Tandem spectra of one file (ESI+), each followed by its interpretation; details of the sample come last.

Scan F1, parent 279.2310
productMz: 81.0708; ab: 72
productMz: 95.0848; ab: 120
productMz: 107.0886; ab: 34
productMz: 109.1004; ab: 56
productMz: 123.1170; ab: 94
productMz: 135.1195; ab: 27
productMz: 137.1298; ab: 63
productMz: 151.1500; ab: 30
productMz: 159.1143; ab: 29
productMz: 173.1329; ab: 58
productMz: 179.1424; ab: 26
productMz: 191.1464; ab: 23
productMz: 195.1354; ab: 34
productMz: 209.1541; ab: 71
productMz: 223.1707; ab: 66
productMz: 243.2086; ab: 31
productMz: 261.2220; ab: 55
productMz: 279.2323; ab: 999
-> Ion formula C18H31O2+; adduct and structure open. Class: Fatty Acyls. Eluted at 358 s.
Fragment ions: 81.0708 = C6H9+ (C12H22O2 lost); 95.0848 = C7H11+ (C11H20O2 lost); 109.1004 = C8H13+ (C10H18O2 lost); 123.1170 = C9H15+ (C9H16O2 lost); 179.1424 = C12H19O+ (C6H12O lost); 209.1541 = C13H21O2+ (C5H10 lost); 223.1707 = C14H23O2+ (C4H8 lost); 243.2086 = C18H27+ (2 H2O lost); 261.2220 = C18H29O+ (H2O lost); 279.2323 = C18H31O2+ (precursor)

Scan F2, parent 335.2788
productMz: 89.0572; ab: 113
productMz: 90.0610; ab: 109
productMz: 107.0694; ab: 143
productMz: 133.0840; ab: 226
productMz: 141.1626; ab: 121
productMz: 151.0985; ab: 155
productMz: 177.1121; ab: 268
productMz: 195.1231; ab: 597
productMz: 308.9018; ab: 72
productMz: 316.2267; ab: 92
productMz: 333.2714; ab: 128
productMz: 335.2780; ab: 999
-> Likely formula C18H38O5 ([M+H]+, ion C18H39O5+). This scan alone may not settle the call. Eluted at 359 s.
Chance of each structure for C18H38O5 [M+H]+: 2-[2-[2-(2-decoxyethoxy)ethoxy]ethoxy]ethanol, CCCCCCCCCCOCCOCCOCCOCCO, p=31%; 2-[2-[2-[2-(2-methylnonoxy)ethoxy]ethoxy]ethoxy]ethanol, CCCCCCCC(C)COCCOCCOCCOCCO, p=5%; 2-[2-[2-[2-(3-methylnonoxy)ethoxy]ethoxy]ethoxy]ethanol, CCCCCCC(C)CCOCCOCCOCCOCCO, p=3%; not listed, p=61%
Fragment ions: 107.0694 = C4H11O3+; 141.1626 = C10H21+ (C8H18O5 lost); 195.1231 = C8H19O5+ (C10H20 lost)

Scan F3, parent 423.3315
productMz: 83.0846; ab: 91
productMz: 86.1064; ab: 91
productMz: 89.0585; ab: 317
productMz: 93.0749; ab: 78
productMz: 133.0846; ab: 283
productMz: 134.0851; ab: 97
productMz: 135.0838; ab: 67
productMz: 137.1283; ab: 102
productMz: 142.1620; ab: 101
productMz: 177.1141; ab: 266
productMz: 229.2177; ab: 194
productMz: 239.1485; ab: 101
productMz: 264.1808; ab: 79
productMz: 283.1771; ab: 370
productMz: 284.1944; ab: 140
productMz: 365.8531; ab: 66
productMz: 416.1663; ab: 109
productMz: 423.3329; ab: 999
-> Likely formula C22H46O7 ([M+H]+, ion C22H47O7+). Eluted at 359 s.

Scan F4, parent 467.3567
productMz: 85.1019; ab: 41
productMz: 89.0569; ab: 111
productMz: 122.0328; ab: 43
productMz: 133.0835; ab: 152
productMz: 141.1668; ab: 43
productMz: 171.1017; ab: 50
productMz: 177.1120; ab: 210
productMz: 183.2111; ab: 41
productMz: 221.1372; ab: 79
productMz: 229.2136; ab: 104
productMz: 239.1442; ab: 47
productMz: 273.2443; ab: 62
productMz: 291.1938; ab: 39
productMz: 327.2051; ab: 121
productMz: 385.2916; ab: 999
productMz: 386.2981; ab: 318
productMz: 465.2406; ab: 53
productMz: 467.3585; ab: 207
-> Likely formula C24H50O8 ([M+H]+, ion C24H51O8+). This scan alone may not settle the call. Eluted at 359 s.
Chance of each structure for C24H50O8 [M+H]+: CCCCCCCCCCOCCOCCOCCOCCOCCOCCOCCO, p=15%; OCCOCCOCCOCCCCCCCCCCCCOCCOCCOCCO, p=4%; CCCCCCCCCCC(O)COCCOCCOCCOCCOCCOCCO, p=4%; CC(C)CCCCCCCOCCOCCOCCOCCOCCOCCOCCO, p=3%; OCCCCCCCCCCCCOCCOCCOCCOCCOCCOCCO, p=3%; not listed, p=71%
Fragment ions: 85.1019 = C6H13+; 171.1017 = C9H15O3+; 177.1120 = C8H17O4+; 183.2111 = C13H27+; 221.1372 = C10H21O5+; 385.2916 = C22H41O5+ (C2H10O3 lost); 467.3585 = C24H51O8+ (precursor)

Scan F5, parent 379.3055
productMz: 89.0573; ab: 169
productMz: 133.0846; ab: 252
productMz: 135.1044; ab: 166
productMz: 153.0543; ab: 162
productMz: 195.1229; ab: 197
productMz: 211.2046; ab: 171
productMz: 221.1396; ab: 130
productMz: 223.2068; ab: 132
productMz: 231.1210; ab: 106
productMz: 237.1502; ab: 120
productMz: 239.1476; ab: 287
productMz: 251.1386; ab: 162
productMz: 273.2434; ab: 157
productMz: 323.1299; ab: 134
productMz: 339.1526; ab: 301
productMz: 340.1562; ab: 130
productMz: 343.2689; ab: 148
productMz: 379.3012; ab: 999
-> Ion formula C20H43O6+; adduct and structure open. This scan alone may not settle the call. Eluted at 359 s.

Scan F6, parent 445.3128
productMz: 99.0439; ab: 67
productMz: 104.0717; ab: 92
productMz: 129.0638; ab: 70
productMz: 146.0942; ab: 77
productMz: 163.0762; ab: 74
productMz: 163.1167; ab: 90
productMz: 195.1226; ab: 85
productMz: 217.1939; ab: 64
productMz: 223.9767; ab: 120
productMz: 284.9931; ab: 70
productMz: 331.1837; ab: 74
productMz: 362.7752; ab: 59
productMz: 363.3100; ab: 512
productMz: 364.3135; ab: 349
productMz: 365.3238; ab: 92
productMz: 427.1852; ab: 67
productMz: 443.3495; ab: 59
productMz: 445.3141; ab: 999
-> Best ion formula, uncertain: C22H46NaO7+. This ion alone may not settle the call. Eluted at 360 s.

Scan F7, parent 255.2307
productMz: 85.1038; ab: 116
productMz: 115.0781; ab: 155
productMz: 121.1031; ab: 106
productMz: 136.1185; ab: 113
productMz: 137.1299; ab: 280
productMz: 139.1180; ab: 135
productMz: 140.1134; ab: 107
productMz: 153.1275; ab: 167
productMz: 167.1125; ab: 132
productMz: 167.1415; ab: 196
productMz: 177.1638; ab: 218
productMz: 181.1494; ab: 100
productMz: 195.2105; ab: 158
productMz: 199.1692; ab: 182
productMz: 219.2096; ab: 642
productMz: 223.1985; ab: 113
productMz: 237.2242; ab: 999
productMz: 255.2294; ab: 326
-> Ion formula C16H31O2+; adduct and structure open. Much of the strong signal is not assigned to this ion. Eluted at 361 s.

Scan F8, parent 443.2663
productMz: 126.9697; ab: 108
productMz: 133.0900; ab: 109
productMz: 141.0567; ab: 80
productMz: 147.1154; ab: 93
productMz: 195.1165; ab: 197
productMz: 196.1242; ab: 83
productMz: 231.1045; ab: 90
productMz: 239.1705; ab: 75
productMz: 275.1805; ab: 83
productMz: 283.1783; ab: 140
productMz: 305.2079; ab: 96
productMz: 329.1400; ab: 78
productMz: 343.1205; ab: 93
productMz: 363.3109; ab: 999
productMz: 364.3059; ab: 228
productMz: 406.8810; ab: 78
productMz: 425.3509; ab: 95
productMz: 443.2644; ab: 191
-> Tentatively CCCCCCCCCCCCOCCOCCOCCOCCOS(=O)(=O)O or a related isomer (C20H42O8S, [M+H]+). This scan alone may not settle the call. Eluted at 362 s.
Chance of each structure for C20H42O8S [M+H]+: CCCCCCCCCCCCOCCOCCOCCOCCOS(=O)(=O)O, p=64%; not listed, p=36%
Fragment ions: 126.9697 = CH3O5S+; 147.1154 = C11H15+; 195.1165 = C15H15+; 231.1045 = C11H19O3S+; 363.3109 = C20H43O5+ (SO3 lost); 443.2644 = C20H43O8S+ (precursor)

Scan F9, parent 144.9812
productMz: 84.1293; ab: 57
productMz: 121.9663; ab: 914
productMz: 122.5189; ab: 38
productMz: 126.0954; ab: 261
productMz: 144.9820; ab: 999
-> Best ion formula, uncertain: C2H7ClO3P+. This scan alone may not settle the call. Much of the strong signal is not assigned to this ion. Eluted at 362 s.

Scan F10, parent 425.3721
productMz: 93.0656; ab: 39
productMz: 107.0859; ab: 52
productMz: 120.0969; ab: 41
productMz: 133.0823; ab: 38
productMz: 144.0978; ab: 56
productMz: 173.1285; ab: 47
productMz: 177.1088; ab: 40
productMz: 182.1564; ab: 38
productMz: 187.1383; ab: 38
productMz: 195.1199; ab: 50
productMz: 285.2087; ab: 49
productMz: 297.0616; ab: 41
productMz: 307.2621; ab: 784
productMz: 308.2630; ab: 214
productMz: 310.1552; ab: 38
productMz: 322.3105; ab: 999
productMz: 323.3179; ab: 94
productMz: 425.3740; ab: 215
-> Likely formula C25H48N2O3 ([M+H]+, ion C25H49N2O3+). This scan alone may not settle the call. Eluted at 363 s.
Chance of each structure: CCCCCCCCC=CCCCCCCCC(=O)NCCC[N+](C)(C)CC(=O)[O-] as [M+H]+, p=23%; CCCCCCCCC=CCCCCCCCC(=O)NCCC[N+](C)(C)CC(=O)O as [M]+, p=6%; not listed, p=71%
Fragment ions: 107.0859 = C8H11+; 173.1285 = C8H17N2O2+; 307.2621 = C20H35O2+ (C5H14N2O lost); 322.3105 = C21H40NO+ (C4H9NO2 lost); 425.3740 = C25H49N2O3+ (precursor)

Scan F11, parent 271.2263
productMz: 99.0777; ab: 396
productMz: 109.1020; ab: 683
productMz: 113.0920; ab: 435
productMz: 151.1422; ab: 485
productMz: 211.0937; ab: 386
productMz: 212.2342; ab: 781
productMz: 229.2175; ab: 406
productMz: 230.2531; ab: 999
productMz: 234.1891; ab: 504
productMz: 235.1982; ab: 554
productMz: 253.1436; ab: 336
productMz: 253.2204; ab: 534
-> Best ion formula, uncertain: C16H31O3+. Much of the strong signal is not assigned to this ion. Eluted at 363 s.

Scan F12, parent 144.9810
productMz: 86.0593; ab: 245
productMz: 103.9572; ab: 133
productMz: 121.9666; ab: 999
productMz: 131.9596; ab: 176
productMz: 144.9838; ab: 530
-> Likely inorganic or metal-containing ion. Eluted at 363 s.

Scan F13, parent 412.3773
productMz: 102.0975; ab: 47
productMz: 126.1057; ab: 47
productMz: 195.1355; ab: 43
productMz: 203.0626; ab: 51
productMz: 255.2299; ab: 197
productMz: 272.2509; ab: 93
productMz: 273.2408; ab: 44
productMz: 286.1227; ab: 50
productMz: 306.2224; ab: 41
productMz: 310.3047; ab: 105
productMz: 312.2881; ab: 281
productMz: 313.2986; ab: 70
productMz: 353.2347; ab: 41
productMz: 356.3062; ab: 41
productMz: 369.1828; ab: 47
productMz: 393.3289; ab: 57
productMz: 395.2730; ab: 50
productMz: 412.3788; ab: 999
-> Best ion formula, uncertain: C25H50NO3+. Eluted at 364 s.

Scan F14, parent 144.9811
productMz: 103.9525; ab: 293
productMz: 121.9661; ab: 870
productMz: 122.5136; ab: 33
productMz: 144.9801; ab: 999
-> Best ion formula, uncertain: C2H7ClO3P+. This scan alone may not settle the call. Much of the strong signal is not assigned to this ion. Eluted at 365 s.

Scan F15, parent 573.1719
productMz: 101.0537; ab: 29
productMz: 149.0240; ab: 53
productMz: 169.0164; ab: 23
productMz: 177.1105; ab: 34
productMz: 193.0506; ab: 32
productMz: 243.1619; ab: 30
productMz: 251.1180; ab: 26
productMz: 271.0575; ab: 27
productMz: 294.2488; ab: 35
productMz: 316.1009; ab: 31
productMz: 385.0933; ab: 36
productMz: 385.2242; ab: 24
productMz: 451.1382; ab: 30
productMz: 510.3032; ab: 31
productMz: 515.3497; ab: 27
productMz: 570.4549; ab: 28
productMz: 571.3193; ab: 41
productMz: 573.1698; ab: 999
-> Best ion formula, uncertain: C30H30NaO10+. This ion alone may not settle the call. Eluted at 366 s.

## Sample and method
Source: Homo sapiens
Acquired on: maXis
Study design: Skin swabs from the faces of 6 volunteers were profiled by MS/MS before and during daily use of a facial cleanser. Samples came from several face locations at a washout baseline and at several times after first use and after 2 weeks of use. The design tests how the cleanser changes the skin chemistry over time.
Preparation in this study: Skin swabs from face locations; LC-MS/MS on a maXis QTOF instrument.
Sample metadata: treatment: no cleanser (washout, water only); material: facial skin swab; time: end of washout, week 4
Dataset: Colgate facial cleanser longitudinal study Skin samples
